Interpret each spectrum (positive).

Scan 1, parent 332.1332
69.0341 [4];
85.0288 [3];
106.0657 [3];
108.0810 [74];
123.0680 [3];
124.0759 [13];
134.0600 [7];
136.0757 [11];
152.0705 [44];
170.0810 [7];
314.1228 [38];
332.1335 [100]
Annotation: Tentatively Pyridoxine + O-Hex, Cc1ncc(COC2OC(CO)C(O)C(O)C2O)c(CO)c1O or a related isomer (C14H21NO8, [M+H]+). Likely class: Pyridines and derivatives. Confidence 0.68. tR 54 s.
Chance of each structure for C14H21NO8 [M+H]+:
  Pyridoxine + O-Hex, Cc1ncc(COC2OC(CO)C(O)C(O)C2O)c(CO)c1O, p=0.24
  Cc1ncc(COCC2OC(O)C(O)C(O)C2O)c(CO)c1O, p=0.06
  Cc1ncc(COC2(CO)OC(CO)C(O)C2O)c(CO)c1O, p=0.04
  none of these, p=0.66
Fragment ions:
  69.0341: C4H5O+
  85.0288: C4H5O2+
  106.0657: C7H8N+
  108.0810: C7H10N+
  124.0759: C7H10NO+
  134.0600: C8H8NO+ loss of C6H14O7
  136.0757: C8H10NO+ loss of C6H12O7
  152.0705: C8H10NO2+ loss of C6H12O6
  170.0810: C8H12NO3+ loss of C6H10O5
  332.1335: precursor

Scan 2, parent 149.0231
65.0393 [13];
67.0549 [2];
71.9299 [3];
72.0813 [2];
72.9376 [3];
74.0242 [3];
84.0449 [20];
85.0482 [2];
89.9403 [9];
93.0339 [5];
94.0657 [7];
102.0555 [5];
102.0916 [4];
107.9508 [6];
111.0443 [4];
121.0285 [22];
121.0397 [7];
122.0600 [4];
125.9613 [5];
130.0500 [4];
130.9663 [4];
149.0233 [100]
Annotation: The ion is C8H5O3+. tR 56 s.

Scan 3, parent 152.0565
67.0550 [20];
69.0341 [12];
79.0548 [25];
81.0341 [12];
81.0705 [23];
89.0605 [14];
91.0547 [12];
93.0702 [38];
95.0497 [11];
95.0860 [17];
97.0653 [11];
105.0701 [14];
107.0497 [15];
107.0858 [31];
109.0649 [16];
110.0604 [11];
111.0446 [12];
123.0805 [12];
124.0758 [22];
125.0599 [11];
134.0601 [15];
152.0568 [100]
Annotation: Ion formula probably C5H6N5O+. This spectrum alone may not be enough to confirm it. Much of the strong signal is not assigned to this ion. tR 56 s.

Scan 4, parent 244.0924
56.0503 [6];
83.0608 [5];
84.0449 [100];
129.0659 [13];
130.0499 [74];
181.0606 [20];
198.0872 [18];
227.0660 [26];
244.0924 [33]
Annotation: [M+H]+ of C9H13N3O5, probably gamma-Glutamyl-beta-cyanoalanine, N#CCC(NC(=O)CCC(N)C(=O)O)C(=O)O. Likely class: Carboxylic acids and derivatives. Confidence 0.74. tR 56 s.
Chance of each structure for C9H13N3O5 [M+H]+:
  gamma-Glutamyl-beta-cyanoalanine, N#CCC(NC(=O)CCC(N)C(=O)O)C(=O)O, p=0.74
  none of these, p=0.26
Fragment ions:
  56.0503: C3H6N+ loss of C6H8N2O5
  83.0608: C4H7N2+ loss of C5H7NO5
  84.0449: C4H6NO+ loss of C5H8N2O4
  129.0659: C5H9N2O2+ loss of C4H5NO3
  130.0499: C5H8NO3+ (piece *C(=O)CCC(N)C(=O)O)
  181.0606: C8H9N2O3+ loss of CH5NO2
  198.0872: C8H12N3O3+ loss of CH2O2
  227.0660: C9H11N2O5+ loss of NH3
  244.0924: precursor

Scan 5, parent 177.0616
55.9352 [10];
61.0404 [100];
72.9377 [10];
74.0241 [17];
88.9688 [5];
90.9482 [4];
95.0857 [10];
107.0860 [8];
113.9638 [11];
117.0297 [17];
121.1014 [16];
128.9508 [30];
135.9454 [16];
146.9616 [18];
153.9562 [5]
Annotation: [M+H]+ of C4H8N4O4; best candidate, uncertain: Allantoic acid, NC(=O)NC(NC(N)=O)C(=O)O. Likely class: Carboxylic acids and derivatives. Confidence 0.54. tR 58 s.
Chance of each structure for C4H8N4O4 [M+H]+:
  Allantoic acid, NC(=O)NC(NC(N)=O)C(=O)O, p=0.54
  none of these, p=0.46
Fragment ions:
  74.0241: C2H4NO2+ loss of C2H5N3O2
  117.0297: C3H5N2O3+ loss of CH4N2O

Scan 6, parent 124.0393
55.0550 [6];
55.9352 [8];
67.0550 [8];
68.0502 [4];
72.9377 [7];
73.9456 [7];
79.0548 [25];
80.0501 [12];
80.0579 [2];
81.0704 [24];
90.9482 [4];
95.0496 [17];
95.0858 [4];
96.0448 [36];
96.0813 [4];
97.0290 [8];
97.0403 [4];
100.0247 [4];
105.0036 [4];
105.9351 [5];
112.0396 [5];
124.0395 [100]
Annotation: The ion is C6H6NO2+. A better scan would help confirm this. tR 60 s.

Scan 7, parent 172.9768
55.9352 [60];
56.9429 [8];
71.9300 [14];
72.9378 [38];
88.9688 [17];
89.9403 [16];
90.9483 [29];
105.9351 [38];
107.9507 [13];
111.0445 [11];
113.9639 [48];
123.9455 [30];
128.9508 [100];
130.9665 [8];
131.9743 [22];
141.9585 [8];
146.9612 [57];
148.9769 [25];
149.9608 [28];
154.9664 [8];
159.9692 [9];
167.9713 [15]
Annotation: Likely inorganic or metal-containing ion. Confidence 0.80. tR 60 s.

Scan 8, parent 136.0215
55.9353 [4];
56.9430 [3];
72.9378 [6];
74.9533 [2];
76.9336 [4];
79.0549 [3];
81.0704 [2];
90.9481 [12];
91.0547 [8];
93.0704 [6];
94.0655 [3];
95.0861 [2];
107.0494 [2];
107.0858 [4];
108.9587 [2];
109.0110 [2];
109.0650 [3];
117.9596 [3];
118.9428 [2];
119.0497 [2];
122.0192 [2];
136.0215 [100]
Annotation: Likely inorganic or metal-containing ion. A better scan would help confirm this. Confidence 0.78. tR 62 s.

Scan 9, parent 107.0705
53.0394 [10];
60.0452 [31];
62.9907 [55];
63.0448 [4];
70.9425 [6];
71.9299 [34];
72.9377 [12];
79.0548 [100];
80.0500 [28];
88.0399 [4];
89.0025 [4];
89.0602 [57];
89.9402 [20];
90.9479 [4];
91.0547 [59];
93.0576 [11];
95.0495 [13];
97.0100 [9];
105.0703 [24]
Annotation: The ion is C4H11O3+. Much of the strong signal is not assigned to this ion. tR 62 s.

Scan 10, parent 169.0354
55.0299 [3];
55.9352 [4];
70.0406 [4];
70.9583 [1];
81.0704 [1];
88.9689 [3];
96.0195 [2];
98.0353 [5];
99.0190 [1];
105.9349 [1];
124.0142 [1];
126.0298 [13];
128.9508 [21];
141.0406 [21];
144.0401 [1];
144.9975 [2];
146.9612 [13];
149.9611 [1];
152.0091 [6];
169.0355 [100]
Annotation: [M+H]+ of C5H4N4O3, probably Uric acid, O=c1[nH]c(=O)c2[nH]c(O)nc2[nH]1. Likely class: Imidazopyrimidines. Confidence 0.87. tR 64 s.
Chance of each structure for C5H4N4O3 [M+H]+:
  Uric acid, O=c1[nH]c(=O)c2[nH]c(O)nc2[nH]1, p=0.87
  2,4-dihydro-1H-pyrazolo[4,3-d]pyrimidine-3,5,7-trione, O=c1[nH]c(=O)c2[nH][nH]c(=O)c2[nH]1, p=0.03
  none of these, p=0.10
Fragment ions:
  55.0299: C2H3N2+ loss of C3H2N2O3
  96.0195: C3H2N3O+ loss of C2H3NO2
  98.0353: C3H4N3O+ loss of C2HNO2
  99.0190: C3H3N2O2+ loss of C2H2N2O
  124.0142: C4H2N3O2+ loss of CH3NO
  126.0298: C4H4N3O2+ loss of HNCO
  141.0406: C4H5N4O2+ loss of CO
  169.0355: precursor

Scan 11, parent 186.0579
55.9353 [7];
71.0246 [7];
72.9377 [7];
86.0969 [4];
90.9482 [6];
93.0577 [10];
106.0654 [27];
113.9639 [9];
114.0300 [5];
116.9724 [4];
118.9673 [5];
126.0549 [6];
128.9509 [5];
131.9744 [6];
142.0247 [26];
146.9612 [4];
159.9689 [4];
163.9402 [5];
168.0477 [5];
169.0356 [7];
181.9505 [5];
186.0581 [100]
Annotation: Ion formula probably C8H12NO2S+. This spectrum alone may not be enough to confirm it. tR 66 s.

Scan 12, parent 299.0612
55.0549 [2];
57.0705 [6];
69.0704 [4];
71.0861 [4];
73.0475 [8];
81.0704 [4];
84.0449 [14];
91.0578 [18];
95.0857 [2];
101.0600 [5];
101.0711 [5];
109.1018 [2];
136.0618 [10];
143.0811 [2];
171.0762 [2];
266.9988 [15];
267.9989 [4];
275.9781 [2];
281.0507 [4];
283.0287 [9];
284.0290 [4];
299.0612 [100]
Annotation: Likely iron adduct ion: FeC9H23O5S+. Confidence 0.63. tR 66 s.

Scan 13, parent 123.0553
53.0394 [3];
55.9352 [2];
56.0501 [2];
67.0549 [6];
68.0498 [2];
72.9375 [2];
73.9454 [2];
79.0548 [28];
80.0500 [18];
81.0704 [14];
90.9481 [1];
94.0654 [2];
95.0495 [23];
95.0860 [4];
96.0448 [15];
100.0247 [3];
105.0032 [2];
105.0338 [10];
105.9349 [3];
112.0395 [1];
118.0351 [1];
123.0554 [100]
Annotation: The ion is C6H7N2O+. tR 66 s.

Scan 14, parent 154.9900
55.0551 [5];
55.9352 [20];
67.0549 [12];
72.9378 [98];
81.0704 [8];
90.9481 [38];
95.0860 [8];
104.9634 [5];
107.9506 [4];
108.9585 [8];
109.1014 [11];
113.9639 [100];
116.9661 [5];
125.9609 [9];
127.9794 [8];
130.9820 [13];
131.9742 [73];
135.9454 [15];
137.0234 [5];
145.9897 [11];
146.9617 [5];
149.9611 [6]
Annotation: Likely inorganic or metal-containing ion. Confidence 0.80. tR 66 s.

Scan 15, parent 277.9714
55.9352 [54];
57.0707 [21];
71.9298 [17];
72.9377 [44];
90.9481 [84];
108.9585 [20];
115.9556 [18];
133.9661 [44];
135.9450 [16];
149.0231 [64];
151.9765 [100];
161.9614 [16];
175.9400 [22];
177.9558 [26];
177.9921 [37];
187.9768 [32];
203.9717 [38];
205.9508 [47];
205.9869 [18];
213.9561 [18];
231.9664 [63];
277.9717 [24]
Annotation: Likely inorganic or metal-containing ion. Confidence 0.80. tR 68 s.

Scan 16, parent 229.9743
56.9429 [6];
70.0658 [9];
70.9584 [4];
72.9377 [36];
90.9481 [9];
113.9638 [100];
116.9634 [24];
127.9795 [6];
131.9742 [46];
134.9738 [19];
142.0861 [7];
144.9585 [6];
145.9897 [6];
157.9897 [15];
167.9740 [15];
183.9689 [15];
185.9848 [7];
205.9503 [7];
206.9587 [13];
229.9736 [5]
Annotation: Likely inorganic or metal-containing ion. Confidence 0.80. tR 68 s.

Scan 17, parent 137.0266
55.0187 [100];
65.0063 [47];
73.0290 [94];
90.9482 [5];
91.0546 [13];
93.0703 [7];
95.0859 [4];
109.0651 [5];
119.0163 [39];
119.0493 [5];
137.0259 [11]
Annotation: [M+H]+ of C4H8O3S, probably 3-methylsulfinylpropanoic acid, C[S+]([O-])CCC(=O)O. Likely class: Sulfoxides. Confidence 0.71. tR 70 s.
Chance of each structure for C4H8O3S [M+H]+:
  3-methylsulfinylpropanoic acid, C[S+]([O-])CCC(=O)O, p=0.71
  none of these, p=0.29
Fragment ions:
  55.0187: C3H3O+ loss of CH6O2S
  65.0063: CH5OS+ loss of C3H4O2
  73.0290: C3H5O2+ loss of CH4OS
  119.0163: C4H7O2S+ loss of H2O
  137.0259: precursor

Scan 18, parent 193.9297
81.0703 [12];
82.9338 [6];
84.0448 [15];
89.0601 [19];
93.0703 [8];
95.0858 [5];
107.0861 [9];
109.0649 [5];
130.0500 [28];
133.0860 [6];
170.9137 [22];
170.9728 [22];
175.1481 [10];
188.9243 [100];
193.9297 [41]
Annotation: No confident match or formula. tR 76 s.

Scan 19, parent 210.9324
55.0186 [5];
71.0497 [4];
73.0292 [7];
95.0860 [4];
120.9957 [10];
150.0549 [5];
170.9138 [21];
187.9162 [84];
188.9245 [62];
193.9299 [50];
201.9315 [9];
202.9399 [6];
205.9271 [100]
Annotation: Likely inorganic or metal-containing ion. Confidence 0.80. tR 76 s.

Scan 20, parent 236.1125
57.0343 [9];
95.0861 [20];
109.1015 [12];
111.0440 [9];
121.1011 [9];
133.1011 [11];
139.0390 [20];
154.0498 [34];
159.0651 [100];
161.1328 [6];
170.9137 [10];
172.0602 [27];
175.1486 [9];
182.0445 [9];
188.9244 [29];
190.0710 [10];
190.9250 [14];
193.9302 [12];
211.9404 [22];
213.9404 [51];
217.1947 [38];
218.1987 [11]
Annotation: Ion formula probably C9H18NO6+. Confidence 0.86. tR 78 s.
Fragment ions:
  57.0343: C3H5O+ loss of C6H13NO5
  95.0861: C7H11+ loss of C2H7NO6
  109.1015: C8H13+ loss of CH5NO6
  111.0440: C6H7O2+ loss of C3H11NO4
  139.0390: C7H7O3+ loss of C2H11NO3
  154.0498: C7H8NO3+ loss of C2H10O3
  159.0651: C7H11O4+ loss of C2H7NO2
  172.0602: C7H10NO4+ loss of C2H8O2
  190.0710: C7H12NO5+ loss of C2H6O

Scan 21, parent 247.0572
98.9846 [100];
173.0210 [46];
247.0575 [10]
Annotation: [M+H]+ of C6H15O8P, probably glycero-3-phospho-(1'-glycerol), O=P(O)(OCC(O)CO)OCC(O)CO. Confidence 0.72. tR 82 s.
Chance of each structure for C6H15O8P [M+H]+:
  glycero-3-phospho-(1'-glycerol), O=P(O)(OCC(O)CO)OCC(O)CO, p=0.72
  O=P(O)(OCC(O)CO)OC(CO)CO, p=0.04
  none of these, p=0.24
Fragment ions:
  98.9846: H4O4P+ loss of C6H12O4
  173.0210: C3H10O6P+ loss of C3H6O2
  247.0575: precursor

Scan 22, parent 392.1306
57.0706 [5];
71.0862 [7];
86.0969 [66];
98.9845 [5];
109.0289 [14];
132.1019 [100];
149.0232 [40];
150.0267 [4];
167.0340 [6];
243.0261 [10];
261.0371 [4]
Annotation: Tentative formulas, best first: C17H23NNaO8+, score 0.41; C23H22NO3S+, score 0.37; C14H27KNO9+, score 0.17. Fragments with one fitting formula: 132.1019 C6H14NO2+, 109.0289 C6H5O2+, 86.0969 C5H12N+, 71.0862 C5H11+. Commonly read as 86.0969 (leucine or isoleucine immonium), though other structures fit. tR 82 s.

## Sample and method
Run type: pooled QC
Data set: MetaboLights MTBLS1550 - GNPS Metabolomics analysis identifies metabolites associated with systemic acquired resistance in Arabidopsis
Keywords: GNPS Metabolomics MetaboLights
